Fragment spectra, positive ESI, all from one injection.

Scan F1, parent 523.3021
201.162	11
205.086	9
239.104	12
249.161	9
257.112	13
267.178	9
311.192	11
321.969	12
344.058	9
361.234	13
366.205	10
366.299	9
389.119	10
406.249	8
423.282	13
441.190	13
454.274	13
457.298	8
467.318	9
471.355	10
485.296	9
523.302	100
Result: Best ion formula, uncertain: C30H44NaO6+. Elutes at 4.8 min.

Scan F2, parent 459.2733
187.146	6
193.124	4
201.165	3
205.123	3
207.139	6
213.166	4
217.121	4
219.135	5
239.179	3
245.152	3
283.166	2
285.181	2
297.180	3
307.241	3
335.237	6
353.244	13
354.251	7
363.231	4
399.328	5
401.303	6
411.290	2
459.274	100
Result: Best ion formula, uncertain: C27H39O6+. This scan alone may not settle the call. Elutes at 6.0 min.

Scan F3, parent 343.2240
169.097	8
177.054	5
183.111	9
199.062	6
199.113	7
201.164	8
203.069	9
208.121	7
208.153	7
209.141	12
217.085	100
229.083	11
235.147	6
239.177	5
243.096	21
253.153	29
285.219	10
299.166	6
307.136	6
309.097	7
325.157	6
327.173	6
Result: Best ion formula, uncertain: C20H32NaO3+. This ion alone may not settle the call. Elutes at 4.9 min.

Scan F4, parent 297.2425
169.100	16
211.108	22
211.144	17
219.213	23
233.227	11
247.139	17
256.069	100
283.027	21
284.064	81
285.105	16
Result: Losses from the precursor: CH2O2 + H2O to 233.227. Formula: undetermined. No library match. Elutes at 6.3 min.

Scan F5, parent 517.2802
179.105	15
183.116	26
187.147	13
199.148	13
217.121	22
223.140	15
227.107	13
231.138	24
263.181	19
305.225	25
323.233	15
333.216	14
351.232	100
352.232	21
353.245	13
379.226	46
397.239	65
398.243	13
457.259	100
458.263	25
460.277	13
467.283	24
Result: Best ion formula, uncertain: C29H41O8+. This scan alone may not settle the call. Confidence 0.89. Elutes at 5.6 min.
Peak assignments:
  457.259 C27H37O6+ (loss of C2H4O2)
  379.226 C25H31O3+ (loss of C4H10O5)
  351.232 C24H31O2+ (loss of C5H10O6)
  305.225 C23H29+
  231.138 C15H19O2+
  227.107 C15H15O2+
  217.121 C14H17O2+
  199.148 C15H19+
  183.116 C14H15+

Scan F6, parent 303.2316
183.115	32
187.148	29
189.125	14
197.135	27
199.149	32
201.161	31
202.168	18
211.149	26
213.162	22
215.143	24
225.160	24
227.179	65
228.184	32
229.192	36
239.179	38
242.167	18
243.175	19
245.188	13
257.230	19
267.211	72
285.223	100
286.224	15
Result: C20H31O2+; most likely C20H30O2 as [M+H]+. No structure assigned. Elutes at 4.8 min.

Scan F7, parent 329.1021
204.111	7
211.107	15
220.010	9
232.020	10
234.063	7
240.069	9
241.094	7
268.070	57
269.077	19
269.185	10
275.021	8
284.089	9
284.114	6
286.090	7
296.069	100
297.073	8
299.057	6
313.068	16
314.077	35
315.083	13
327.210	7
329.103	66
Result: C18H17O6+; most likely C18H16O6 as [M+H]+. No structure assigned. Confidence 0.80. Elutes at 5.8 min.
Chance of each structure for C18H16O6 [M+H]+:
  Alnustin, COc1cc2oc(-c3ccccc3)c(OC)c(=O)c2c(O)c1OC, p=0.13
  2'-Hydroxy-7,3',4'-trimethoxyisoflavone, COc1ccc2c(=O)c(-c3ccc(OC)c(OC)c3O)coc2c1, p=0.04
  none of these, p=0.83
Peak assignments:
  329.103 C18H17O6+ precursor
  314.077 C17H14O6+•
  296.069 C17H12O5+•

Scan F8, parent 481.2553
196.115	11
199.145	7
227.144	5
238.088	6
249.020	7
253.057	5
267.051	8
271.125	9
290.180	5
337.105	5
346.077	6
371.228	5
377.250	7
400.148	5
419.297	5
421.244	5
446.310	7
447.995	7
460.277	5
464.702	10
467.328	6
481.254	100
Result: Best ion formula, uncertain: C27H38NaO6+. This ion alone may not settle the call. Elutes at 6.0 min.

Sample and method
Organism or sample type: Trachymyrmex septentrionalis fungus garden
Acquired on: maXis
Material: fungus garden
Extract: dichloromethane/methanol
Method: C18 reversed phase, ESI, maXis Q-TOF
Dataset: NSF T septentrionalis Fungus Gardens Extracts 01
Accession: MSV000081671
